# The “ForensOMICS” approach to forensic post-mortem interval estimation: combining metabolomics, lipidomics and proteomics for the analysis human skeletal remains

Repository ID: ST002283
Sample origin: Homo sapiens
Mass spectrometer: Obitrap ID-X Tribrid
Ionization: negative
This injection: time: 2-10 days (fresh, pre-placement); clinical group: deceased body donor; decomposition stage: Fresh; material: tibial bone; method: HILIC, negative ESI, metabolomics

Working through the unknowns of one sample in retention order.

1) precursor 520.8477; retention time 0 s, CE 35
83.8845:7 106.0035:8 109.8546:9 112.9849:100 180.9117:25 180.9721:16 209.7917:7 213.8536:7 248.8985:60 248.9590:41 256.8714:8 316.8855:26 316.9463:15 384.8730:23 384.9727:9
Reads as inorganic or metal-containing ion. Confidence 0.80. The spectrum may be mixed.

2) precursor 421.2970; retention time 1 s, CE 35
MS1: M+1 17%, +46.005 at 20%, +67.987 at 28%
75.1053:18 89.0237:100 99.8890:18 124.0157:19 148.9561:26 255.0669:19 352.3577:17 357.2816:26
Neutral losses: CH2O2 + H2O to 357.2816. Tentative formulas, best first: C25H41O5- 0.52. If right, neutral C25H42O5, [M-H]-. If C25H41O5-: peaks explained: 357.2816 C24H37O2-, 89.0237 C3H5O3-. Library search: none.

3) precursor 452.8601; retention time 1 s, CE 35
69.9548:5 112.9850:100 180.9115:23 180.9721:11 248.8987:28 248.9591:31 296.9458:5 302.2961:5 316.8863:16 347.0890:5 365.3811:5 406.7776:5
Reads as inorganic or metal-containing ion. Confidence 0.80. The spectrum may be mixed.

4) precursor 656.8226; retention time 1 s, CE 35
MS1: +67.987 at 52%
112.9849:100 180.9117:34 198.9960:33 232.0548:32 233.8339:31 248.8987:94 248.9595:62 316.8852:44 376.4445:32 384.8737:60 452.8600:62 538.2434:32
Reads as inorganic or metal-containing ion. Confidence 0.80.

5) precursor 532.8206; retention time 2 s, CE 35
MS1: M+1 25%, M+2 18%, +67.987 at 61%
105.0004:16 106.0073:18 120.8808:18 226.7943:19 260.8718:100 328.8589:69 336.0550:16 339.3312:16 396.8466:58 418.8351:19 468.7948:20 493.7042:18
Reads as inorganic or metal-containing ion. A better scan would help confirm this. Confidence 0.78.

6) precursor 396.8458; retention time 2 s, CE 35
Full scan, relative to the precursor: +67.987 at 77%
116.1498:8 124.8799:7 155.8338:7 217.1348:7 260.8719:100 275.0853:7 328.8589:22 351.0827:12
Reads as inorganic or metal-containing ion. Confidence 0.80.

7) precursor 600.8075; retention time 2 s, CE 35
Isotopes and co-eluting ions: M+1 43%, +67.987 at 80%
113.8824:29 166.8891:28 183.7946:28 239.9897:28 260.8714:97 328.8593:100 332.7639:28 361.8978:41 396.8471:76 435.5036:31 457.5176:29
Reads as inorganic or metal-containing ion. Confidence 0.65.

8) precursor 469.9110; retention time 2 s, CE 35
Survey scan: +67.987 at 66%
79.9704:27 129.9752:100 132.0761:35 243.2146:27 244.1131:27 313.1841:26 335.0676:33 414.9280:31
Probably not a sample metabolite as such: salt cluster ion, C6H6NO15Na6-. A better scan would help confirm this. Confidence 0.74.

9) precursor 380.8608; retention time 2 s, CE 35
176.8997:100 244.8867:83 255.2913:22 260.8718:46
Reads as inorganic or metal-containing ion. A better scan would help confirm this. Confidence 0.78. The spectrum may be mixed.

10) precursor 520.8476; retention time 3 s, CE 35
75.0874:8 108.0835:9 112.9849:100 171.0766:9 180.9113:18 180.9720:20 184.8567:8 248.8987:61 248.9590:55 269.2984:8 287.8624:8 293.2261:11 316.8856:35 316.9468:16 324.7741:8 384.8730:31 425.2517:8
Reads as inorganic or metal-containing ion. Confidence 0.80. The spectrum may be mixed.

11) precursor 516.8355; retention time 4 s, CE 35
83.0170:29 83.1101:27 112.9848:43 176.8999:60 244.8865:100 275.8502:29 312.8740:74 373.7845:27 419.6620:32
Reads as inorganic or metal-containing ion. Confidence 0.80. The spectrum may be mixed.

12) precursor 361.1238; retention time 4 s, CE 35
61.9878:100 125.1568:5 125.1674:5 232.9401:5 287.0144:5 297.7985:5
Tentative formulas, best first: C14H21N2O9- 0.11. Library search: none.

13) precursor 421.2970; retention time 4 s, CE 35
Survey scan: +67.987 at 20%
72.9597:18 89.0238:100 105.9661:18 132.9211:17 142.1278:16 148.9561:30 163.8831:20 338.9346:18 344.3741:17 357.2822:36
Neutral losses: CH2O2 + H2O to 357.2822. No formula scored well. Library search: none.

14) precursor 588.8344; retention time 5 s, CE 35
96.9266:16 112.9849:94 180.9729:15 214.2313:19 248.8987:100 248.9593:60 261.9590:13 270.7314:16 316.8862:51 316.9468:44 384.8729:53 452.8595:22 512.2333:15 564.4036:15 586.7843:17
Reads as inorganic or metal-containing ion. Confidence 0.80. The spectrum may be mixed.

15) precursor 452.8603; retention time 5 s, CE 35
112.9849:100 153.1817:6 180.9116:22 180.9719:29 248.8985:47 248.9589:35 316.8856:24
Reads as inorganic or metal-containing ion. Confidence 0.80. The spectrum may be mixed.
